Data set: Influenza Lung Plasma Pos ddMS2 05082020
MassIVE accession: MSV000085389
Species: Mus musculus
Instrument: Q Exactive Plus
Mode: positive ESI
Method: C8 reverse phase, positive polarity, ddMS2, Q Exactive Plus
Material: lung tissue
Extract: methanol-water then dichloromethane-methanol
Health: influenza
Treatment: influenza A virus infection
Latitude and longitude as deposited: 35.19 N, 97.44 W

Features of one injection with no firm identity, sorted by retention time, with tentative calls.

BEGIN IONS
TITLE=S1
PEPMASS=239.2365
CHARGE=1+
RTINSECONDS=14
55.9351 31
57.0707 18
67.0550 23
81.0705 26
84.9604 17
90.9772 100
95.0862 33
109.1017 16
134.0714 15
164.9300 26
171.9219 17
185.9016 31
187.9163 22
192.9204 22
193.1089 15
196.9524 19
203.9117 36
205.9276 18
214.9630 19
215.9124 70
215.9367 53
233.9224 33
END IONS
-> The ion is C16H31O+. This scan alone may not settle the call. Much of the strong signal is not assigned to this ion.

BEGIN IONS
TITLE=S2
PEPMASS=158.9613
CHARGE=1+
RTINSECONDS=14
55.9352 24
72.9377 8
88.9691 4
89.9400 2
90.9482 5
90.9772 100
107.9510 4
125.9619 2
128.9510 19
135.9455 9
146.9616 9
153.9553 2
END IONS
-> Reads as inorganic or metal-containing ion. Estimated probability 0.80.

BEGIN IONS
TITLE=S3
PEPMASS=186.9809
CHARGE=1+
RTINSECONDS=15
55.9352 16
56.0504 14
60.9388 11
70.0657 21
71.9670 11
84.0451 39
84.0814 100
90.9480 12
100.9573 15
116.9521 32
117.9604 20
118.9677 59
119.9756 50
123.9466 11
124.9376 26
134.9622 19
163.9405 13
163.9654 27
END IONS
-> Reads as inorganic or metal-containing ion. Estimated probability 0.80.
